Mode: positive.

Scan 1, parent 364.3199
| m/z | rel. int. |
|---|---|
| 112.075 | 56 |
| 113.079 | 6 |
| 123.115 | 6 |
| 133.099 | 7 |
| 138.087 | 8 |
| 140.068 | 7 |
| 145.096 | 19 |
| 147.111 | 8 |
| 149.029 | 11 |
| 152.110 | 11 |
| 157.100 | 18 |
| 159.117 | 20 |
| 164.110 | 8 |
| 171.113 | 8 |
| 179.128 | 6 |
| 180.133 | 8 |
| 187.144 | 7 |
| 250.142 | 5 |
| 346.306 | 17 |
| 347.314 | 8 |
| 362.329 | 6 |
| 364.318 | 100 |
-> Tentative composition C23H42NO2+. Retention 467 s.

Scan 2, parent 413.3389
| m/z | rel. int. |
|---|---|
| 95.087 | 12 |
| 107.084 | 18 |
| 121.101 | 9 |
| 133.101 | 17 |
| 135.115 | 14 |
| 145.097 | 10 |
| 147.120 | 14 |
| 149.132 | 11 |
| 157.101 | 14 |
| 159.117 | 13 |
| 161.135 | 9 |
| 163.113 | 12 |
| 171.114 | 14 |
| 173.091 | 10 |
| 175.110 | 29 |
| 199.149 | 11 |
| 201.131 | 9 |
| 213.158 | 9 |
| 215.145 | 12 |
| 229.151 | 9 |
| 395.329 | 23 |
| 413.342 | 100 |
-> Precursor loses H2O to 395.329. Fragments with one fitting formula: 159.117 C12H15+, 157.101 C12H13+, 149.132 C11H17+, 133.101 C10H13+, 121.101 C9H13+. Retention 468 s.

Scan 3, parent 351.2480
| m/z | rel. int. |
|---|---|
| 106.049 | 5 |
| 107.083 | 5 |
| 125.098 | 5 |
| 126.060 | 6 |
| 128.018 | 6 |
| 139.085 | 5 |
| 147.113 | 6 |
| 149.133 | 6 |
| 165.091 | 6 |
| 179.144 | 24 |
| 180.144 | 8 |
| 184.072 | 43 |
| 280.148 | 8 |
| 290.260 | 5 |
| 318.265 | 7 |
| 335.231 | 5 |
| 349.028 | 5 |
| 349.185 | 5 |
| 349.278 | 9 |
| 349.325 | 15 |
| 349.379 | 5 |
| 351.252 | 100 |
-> Fragments with one fitting formula: 149.133 C11H17+, 106.049 C3H8NO3+. Retention 470 s.

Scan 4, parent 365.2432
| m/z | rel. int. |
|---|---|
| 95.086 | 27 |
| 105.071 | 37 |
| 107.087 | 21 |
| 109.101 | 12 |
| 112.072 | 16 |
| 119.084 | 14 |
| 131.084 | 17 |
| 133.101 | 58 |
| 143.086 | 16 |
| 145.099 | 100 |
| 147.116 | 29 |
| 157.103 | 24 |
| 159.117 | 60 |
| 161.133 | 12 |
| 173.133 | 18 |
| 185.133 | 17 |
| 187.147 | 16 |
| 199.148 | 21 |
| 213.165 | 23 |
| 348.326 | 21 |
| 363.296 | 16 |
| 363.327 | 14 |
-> Fragments with one fitting formula: 159.117 C12H15+, 147.116 C11H15+, 143.086 C11H11+, 133.101 C10H13+, 109.101 C8H13+, 95.086 C7H11+. Retention 472 s.

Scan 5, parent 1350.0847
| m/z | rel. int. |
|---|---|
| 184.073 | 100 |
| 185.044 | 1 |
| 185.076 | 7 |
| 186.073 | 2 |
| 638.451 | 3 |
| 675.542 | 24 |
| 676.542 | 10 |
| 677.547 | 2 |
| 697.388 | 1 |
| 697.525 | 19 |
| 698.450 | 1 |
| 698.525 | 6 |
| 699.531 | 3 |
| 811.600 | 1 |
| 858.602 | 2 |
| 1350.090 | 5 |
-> Tentative composition C74H151N4O12P2+. (p = 0.74). Retention 478 s.
Peaks: 184.073 C5H15NO4P+; 1350.090 C74H151N4O12P2+ precursor

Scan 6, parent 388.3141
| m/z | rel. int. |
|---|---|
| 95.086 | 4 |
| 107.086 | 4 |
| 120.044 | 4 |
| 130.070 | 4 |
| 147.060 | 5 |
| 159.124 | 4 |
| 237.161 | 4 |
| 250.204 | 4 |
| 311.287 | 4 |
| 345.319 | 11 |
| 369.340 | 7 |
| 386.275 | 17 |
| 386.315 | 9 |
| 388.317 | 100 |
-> Fragments with one fitting formula: 107.086 C8H11+, 95.086 C7H11+. Retention 479 s.

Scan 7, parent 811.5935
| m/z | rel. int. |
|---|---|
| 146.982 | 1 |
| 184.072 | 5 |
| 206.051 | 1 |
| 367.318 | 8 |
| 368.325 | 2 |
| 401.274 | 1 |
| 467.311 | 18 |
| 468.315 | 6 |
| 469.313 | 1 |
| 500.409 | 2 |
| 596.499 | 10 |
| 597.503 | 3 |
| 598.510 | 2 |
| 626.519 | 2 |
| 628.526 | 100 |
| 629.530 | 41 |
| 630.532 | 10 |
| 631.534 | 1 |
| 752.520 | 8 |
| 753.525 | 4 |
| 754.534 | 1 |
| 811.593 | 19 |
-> A weak lead: SM 38:2;O4, C43H85N2O8P, [M+Na]+. (p = 0.69). Retention 480 s.
Peaks: 752.520 C40H76NNaO8P+ (loss of C3H9N)

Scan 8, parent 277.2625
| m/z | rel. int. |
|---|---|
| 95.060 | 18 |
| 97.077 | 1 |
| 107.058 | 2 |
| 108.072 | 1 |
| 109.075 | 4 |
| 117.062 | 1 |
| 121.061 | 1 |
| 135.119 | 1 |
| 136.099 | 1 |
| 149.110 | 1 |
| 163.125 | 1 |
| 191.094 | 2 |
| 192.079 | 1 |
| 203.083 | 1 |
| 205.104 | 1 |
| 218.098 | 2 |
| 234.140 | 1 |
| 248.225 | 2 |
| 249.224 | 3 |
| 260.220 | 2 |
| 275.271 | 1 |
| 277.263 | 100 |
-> Tentative composition C18H33N2+. (p = 0.76). Retention 484 s.
Peaks: 95.060 C5H7N2+; 109.075 C6H9N2+; 248.225 C16H28N2+•; 277.263 C18H33N2+ precursor

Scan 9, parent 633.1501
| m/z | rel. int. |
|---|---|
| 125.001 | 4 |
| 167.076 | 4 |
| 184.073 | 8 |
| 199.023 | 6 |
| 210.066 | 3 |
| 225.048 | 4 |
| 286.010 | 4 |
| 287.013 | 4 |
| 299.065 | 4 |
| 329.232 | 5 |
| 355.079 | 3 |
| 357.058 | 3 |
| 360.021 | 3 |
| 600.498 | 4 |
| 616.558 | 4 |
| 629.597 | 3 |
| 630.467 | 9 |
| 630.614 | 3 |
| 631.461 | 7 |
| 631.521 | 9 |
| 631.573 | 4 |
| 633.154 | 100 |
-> Likely siloxane background ion. This scan alone may not settle the call. (p = 0.93). Retention 488 s.

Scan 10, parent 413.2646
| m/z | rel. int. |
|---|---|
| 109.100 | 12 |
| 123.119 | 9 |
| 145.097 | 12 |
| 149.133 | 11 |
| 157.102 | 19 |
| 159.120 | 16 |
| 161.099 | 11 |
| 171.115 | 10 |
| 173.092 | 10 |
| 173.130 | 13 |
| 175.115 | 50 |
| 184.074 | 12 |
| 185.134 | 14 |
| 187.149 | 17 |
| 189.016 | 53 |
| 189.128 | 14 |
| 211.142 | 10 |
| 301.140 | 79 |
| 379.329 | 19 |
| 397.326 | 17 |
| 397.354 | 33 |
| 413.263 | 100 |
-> Tentatively Dioctyl Phthalate, CCCCCCCCOC(=O)c1ccccc1C(=O)OCCCCCCCC or a related isomer (C24H38O4, [M+Na]+). Retention 491 s.

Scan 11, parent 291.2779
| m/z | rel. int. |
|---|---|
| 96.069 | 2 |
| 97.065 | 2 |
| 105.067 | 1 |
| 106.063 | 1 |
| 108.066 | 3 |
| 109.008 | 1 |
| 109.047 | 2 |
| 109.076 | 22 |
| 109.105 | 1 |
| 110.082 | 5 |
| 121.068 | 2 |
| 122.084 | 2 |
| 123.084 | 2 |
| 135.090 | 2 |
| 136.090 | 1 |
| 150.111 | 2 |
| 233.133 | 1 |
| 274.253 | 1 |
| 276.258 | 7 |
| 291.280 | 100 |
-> Tentative composition C19H35N2+. This scan alone may not settle the call. (p = 0.68). Retention 494 s.
Peaks: 109.076 C6H9N2+; 122.084 C7H10N2+•; 135.090 C8H11N2+; 274.253 C19H32N+ (loss of NH3); 291.280 C19H35N2+ precursor

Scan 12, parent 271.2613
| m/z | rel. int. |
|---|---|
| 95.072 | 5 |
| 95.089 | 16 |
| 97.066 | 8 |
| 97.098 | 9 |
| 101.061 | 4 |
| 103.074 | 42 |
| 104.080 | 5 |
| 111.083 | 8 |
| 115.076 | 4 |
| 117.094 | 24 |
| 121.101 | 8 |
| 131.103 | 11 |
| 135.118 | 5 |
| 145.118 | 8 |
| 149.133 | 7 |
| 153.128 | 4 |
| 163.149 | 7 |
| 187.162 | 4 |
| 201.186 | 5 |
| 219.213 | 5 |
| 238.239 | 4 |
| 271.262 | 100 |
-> Tentatively Methyl hexadecanoate, CCCCCCCCCCCCCCCC(=O)OC or a related isomer (C17H34O2, [M+H]+). Retention 497 s.

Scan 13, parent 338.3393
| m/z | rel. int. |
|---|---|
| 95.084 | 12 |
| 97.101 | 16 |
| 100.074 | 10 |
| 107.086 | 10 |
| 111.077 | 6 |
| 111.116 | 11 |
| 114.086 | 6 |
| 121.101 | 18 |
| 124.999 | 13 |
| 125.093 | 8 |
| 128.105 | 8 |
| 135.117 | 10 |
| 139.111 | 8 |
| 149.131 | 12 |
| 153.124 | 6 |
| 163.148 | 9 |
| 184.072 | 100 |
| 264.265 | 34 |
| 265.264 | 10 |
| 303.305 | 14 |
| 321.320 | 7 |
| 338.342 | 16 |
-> Fragments with one fitting formula: 135.117 C10H15+, 121.101 C9H13+, 111.116 C8H15+, 107.086 C8H11+, 97.101 C7H13+. Retention 498 s.

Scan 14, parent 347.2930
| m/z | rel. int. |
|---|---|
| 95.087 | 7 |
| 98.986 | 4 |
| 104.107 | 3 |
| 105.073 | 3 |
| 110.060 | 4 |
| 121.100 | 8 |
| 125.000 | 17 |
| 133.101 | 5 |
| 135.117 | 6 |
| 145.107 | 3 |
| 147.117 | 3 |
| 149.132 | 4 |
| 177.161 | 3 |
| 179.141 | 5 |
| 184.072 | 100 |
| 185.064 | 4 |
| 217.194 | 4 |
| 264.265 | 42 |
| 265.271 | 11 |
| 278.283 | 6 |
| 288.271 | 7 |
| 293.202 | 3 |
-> Fragments with one fitting formula: 135.117 C10H15+, 133.101 C10H13+, 121.100 C9H13+. Retention 499 s.

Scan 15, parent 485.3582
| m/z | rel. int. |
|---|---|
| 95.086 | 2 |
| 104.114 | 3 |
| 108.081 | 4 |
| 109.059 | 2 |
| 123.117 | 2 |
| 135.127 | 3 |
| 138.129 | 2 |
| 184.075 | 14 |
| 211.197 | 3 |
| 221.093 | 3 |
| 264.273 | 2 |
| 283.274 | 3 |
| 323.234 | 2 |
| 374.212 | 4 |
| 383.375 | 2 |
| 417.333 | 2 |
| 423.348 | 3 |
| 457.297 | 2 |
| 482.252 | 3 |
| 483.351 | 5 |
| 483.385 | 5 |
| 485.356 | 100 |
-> Fragments with one fitting formula: 123.117 C9H15+, 108.081 C7H10N+, 95.086 C7H11+. Retention 503 s.

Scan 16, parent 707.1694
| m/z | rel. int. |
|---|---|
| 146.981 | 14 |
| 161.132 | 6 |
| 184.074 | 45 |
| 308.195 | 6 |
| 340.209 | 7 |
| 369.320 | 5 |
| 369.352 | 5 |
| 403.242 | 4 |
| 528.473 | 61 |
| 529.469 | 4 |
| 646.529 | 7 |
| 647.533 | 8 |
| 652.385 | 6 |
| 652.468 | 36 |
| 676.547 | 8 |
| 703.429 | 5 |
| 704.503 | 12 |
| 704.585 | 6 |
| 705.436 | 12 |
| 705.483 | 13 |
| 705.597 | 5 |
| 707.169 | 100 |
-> Likely siloxane background ion. This scan alone may not settle the call. (p = 0.93). Retention 514 s.

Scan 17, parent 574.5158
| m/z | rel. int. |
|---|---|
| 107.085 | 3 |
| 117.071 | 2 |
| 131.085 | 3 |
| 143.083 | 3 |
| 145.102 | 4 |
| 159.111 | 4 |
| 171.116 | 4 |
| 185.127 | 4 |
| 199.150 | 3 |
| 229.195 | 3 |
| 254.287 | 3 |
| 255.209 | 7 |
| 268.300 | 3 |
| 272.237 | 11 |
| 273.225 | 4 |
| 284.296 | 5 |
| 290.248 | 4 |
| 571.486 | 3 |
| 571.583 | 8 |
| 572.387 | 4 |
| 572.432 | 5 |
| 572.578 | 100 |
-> Tentative composition C37H68NO3+. Much of the strong signal is not assigned to this ion. Retention 514 s.

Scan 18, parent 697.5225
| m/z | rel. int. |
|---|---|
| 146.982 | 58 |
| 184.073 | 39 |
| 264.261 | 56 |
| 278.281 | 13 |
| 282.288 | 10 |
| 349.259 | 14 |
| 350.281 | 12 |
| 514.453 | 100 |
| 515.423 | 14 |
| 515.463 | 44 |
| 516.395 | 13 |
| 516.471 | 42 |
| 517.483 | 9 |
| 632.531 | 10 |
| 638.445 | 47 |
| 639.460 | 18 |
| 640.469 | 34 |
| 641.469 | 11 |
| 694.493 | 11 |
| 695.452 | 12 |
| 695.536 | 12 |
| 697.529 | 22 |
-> Tentative composition C37H75N2NaO6P+. (p = 0.64). Retention 515 s.
Peaks: 146.982 C2H5NaO4P+; 632.531 C36H75NO5P+ (loss of CNNaO); 697.529 C37H75N2NaO6P+ precursor

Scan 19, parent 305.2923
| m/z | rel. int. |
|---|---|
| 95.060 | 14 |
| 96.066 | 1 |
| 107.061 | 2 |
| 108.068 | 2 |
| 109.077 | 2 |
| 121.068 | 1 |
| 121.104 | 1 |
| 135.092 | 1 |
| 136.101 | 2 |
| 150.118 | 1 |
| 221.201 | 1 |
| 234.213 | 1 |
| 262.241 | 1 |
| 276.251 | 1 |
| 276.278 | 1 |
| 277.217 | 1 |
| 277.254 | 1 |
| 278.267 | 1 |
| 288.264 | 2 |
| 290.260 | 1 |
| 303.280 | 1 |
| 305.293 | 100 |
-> Tentative composition C20H37N2+. This scan alone may not settle the call. (p = 0.73). Retention 518 s.
Peaks: 95.060 C5H7N2+; 107.061 C6H7N2+; 108.068 C6H8N2+•; 135.092 C8H11N2+; 305.293 C20H37N2+ precursor
Ranked candidates for C20H36N2 [M+H]+: 0.27 4-N-tetradecylbenzene-1,4-diamine, CCCCCCCCCCCCCCNc1ccc(N)cc1; 0.73 something else

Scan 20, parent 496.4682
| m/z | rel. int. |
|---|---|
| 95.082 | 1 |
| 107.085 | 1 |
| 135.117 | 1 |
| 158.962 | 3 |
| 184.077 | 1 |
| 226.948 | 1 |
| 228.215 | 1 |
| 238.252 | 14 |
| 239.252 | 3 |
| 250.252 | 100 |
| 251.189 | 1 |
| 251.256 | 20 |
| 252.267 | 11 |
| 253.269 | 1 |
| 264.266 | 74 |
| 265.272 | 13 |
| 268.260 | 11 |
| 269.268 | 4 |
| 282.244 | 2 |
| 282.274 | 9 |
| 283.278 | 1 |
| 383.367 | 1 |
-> A weak lead: Cer 31:1;O2, C31H61NO3, [M+H]+. (p = 0.52). Retention 524 s.
Peaks: 238.252 C16H32N+; 250.252 C17H32N+; 252.267 C17H34N+; 264.266 C18H34N+

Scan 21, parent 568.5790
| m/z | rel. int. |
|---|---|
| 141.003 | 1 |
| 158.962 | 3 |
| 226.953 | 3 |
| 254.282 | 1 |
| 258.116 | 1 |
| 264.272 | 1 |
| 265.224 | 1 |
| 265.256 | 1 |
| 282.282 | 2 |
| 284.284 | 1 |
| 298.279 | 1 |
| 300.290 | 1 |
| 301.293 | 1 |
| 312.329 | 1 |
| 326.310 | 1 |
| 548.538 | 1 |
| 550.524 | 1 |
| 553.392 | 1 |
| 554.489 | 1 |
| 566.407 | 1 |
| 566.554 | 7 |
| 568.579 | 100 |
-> Likely inorganic or metal-containing ion. This scan alone may not settle the call. (p = 0.73). Retention 527 s.

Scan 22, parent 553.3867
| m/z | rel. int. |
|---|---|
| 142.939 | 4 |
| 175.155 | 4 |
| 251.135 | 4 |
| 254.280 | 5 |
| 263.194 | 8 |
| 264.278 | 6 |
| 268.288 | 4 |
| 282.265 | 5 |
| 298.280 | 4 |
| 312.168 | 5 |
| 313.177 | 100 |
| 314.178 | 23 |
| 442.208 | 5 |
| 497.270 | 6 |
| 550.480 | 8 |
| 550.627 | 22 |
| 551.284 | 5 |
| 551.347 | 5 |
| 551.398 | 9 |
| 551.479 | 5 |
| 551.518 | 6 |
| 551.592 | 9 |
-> Tentative composition C30H58NaO5S+. This scan alone may not settle the call. Much of the strong signal is not assigned to this ion. Retention 532 s.

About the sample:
Source given for the study: animalia
Mass spectrometer: maXis
Preparation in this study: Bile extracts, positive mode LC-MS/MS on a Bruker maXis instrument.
Method: positive mode LC-MS/MS, maXis
Material: bile
Title: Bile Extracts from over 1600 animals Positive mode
